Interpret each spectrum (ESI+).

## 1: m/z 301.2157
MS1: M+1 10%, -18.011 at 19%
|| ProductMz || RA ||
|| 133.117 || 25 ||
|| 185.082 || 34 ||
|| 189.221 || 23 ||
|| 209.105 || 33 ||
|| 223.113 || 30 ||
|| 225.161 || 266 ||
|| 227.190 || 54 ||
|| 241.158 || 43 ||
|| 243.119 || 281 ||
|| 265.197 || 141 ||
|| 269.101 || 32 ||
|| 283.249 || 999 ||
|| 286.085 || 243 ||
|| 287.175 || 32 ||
Best ion formula, uncertain: C20H29O2+. A better scan would help confirm this. Much of the strong signal is not assigned to this ion. Retention time: 79.5 min. Energy setting: 35.

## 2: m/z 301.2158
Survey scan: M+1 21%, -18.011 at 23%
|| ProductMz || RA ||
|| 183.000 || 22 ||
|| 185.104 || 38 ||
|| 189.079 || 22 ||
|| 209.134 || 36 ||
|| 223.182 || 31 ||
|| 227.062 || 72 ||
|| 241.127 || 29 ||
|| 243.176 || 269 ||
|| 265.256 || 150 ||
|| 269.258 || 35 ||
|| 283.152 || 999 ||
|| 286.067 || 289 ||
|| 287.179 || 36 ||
Best ion formula, uncertain: C20H29O2+. A better scan would help confirm this. Much of the strong signal is not assigned to this ion. Retention time: 79.5 min. Energy setting: 35.

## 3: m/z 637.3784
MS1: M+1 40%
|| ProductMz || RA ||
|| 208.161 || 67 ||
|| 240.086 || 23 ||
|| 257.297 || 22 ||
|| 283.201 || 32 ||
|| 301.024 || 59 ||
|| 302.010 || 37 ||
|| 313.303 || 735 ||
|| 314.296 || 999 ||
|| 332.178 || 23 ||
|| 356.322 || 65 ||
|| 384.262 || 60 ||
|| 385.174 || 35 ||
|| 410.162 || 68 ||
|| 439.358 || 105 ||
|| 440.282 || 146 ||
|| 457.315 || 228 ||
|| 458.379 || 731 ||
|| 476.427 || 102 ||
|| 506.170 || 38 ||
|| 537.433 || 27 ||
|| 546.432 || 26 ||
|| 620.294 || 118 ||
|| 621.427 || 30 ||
Best ion formula, uncertain: C31H57O13+. A better scan would help confirm this. Retention time: 79.5 min. Energy setting: 35.

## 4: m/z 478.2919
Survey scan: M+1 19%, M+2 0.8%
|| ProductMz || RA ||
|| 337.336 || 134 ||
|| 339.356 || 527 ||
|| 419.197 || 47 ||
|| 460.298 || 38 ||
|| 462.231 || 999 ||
Best ion formula, uncertain: C23H45NO7P+. A better scan would help confirm this. Much of the strong signal is not assigned to this ion. Retention time: 79.6 min. Energy setting: 35.

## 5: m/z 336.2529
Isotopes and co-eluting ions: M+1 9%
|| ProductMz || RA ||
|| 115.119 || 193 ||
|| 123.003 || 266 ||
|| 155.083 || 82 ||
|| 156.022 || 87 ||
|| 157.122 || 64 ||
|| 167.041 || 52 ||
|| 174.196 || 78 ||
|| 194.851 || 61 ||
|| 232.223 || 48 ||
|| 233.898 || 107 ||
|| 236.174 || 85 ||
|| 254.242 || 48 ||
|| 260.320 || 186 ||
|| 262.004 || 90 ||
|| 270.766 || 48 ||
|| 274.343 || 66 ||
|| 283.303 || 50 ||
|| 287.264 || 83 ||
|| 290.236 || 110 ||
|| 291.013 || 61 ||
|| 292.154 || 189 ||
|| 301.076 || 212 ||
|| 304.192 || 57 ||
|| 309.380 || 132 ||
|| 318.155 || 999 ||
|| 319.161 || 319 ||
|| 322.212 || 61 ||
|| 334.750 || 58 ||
Best ion formula, uncertain: C20H34NO3+. Much of the strong signal is not assigned to this ion. Retention time: 79.6 min. Energy setting: 35.

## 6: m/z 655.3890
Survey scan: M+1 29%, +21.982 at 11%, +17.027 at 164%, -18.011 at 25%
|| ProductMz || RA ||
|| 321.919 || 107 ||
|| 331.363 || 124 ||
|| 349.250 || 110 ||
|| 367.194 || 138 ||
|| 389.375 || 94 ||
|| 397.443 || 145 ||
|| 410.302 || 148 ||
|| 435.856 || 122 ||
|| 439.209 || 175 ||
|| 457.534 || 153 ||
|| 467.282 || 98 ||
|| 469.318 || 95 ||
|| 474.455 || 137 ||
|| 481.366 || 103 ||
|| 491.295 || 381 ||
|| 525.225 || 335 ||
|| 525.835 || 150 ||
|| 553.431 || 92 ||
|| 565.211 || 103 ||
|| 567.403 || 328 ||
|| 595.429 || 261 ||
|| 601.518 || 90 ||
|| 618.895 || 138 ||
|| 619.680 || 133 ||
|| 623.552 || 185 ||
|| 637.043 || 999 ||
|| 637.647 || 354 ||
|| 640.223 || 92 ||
Best ion formula, uncertain: C31H59O14+. Another ion of the same compound would help confirm this. Much of the strong signal is not assigned to this ion. Retention time: 79.6 min. Energy setting: 35.

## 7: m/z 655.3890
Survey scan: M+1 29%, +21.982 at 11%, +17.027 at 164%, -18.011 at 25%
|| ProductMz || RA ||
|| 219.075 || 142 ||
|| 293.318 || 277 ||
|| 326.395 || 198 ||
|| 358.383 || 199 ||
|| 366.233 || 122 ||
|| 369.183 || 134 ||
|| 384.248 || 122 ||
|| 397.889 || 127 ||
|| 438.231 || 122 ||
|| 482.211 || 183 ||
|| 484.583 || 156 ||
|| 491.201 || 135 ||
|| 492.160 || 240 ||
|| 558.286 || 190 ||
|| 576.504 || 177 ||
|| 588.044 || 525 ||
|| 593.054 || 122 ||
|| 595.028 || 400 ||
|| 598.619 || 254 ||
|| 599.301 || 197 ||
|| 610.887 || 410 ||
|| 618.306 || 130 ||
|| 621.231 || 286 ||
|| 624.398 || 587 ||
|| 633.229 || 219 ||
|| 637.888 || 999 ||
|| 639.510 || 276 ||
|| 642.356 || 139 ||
Best ion formula, uncertain: C31H59O14+. Another ion of the same compound would help confirm this. Much of the strong signal is not assigned to this ion. Retention time: 79.7 min. Energy setting: 35.

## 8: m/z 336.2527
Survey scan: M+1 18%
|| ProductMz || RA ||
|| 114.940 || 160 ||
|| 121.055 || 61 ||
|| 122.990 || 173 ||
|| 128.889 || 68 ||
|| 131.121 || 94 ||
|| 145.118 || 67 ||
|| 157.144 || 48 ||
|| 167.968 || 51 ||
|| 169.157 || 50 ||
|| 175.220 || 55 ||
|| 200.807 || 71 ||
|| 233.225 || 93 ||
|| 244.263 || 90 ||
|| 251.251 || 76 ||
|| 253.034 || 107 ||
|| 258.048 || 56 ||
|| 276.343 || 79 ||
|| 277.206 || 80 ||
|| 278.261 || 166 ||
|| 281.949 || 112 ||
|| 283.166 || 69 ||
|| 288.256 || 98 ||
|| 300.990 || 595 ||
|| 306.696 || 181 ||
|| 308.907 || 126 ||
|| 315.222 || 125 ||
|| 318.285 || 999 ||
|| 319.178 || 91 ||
Best ion formula, uncertain: C20H34NO3+. Much of the strong signal is not assigned to this ion. Retention time: 79.7 min. Energy setting: 35.

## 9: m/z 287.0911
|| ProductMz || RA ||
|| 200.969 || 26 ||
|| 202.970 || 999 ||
The ion is C16H15O5+. A better scan would help confirm this. Much of the strong signal is not assigned to this ion. Retention time: 79.7 min. Energy setting: 35.

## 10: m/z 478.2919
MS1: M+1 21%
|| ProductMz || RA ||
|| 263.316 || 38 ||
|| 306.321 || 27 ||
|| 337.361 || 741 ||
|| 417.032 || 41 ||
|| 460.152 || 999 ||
Best ion formula, uncertain: C23H45NO7P+. A better scan would help confirm this. Much of the strong signal is not assigned to this ion. Retention time: 79.8 min. Energy setting: 35.

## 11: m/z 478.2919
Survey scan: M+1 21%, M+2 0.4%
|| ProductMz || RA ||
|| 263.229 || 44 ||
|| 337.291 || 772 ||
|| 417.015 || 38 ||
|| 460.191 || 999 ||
Best ion formula, uncertain: C23H45NO7P+. A better scan would help confirm this. Much of the strong signal is not assigned to this ion. Retention time: 79.8 min. Energy setting: 35.

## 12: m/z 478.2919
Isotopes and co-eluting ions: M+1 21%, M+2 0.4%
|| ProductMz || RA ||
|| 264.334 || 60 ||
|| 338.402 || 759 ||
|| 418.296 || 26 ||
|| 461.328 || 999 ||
Best ion formula, uncertain: C23H45NO7P+. A better scan would help confirm this. Much of the strong signal is not assigned to this ion. Retention time: 79.8 min. Energy setting: 35.

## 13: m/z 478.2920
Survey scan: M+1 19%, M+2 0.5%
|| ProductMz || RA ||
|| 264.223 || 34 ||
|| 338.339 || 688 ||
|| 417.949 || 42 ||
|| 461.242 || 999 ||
Best ion formula, uncertain: C23H45NO7P+. A better scan would help confirm this. Much of the strong signal is not assigned to this ion. Retention time: 79.9 min. Energy setting: 35.

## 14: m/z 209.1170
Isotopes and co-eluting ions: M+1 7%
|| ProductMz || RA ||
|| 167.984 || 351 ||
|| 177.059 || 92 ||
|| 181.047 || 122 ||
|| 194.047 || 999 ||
The ion is C12H17O3+. A better scan would help confirm this. Much of the strong signal is not assigned to this ion. Retention time: 79.9 min. Energy setting: 35.

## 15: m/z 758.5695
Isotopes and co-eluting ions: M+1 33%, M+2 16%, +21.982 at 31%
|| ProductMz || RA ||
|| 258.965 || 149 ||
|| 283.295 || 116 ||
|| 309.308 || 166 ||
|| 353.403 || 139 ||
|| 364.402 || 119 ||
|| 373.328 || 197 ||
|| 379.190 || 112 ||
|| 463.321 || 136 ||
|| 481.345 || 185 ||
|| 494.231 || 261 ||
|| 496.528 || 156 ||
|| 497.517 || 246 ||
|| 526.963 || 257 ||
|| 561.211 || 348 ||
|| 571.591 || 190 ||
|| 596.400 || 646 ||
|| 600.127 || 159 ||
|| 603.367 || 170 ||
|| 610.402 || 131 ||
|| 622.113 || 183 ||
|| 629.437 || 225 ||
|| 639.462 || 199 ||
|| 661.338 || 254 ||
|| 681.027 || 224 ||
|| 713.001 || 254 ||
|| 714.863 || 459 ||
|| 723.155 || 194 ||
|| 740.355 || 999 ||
Best ion formula, uncertain: C42H81NO8P+. Much of the strong signal is not assigned to this ion. Retention time: 79.9 min. Energy setting: 35.

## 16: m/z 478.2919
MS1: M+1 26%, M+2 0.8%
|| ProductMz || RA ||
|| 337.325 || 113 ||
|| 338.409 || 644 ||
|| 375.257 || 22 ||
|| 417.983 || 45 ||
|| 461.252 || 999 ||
Best ion formula, uncertain: C23H45NO7P+. A better scan would help confirm this. Retention time: 79.9 min. Energy setting: 35.

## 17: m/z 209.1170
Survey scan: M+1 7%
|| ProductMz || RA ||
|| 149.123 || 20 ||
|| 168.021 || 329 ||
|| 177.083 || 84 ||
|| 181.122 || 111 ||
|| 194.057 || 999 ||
The ion is C12H17O3+. A better scan would help confirm this. Much of the strong signal is not assigned to this ion. Retention time: 79.9 min. Energy setting: 35.

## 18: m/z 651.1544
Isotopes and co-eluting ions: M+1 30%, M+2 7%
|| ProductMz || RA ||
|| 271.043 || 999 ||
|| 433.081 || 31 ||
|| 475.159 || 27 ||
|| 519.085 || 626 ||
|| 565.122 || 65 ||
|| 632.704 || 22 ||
The ion is C29H31O17+. A better scan would help confirm this. Retention time: 79.9 min. Energy setting: 35.

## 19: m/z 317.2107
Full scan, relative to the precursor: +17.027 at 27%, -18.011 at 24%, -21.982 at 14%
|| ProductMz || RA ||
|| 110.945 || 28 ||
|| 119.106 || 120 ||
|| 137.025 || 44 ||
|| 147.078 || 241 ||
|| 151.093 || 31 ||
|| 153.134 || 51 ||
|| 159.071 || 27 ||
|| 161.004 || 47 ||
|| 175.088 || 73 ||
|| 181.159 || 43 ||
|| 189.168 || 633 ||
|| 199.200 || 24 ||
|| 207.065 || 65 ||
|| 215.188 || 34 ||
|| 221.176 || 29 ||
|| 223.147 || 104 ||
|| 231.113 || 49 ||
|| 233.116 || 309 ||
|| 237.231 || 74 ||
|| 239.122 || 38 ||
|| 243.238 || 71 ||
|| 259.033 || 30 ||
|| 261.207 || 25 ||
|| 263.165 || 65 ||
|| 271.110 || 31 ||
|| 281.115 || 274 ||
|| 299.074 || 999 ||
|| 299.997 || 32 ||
Best ion formula, uncertain: C20H29O3+. Much of the strong signal is not assigned to this ion. Retention time: 79.9 min. Energy setting: 35.

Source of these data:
Listed for the study as a whole: Petroselinum crispum, blank sample
Acquired on: LTQ-FT (Thermo Fisher Scientific)
Sample: organism: Petroselinum crispum; cultivar: Paramount; treatment: greenhouse grown; tissue: shoot
Title: LC-MS analysis of parsley
Repository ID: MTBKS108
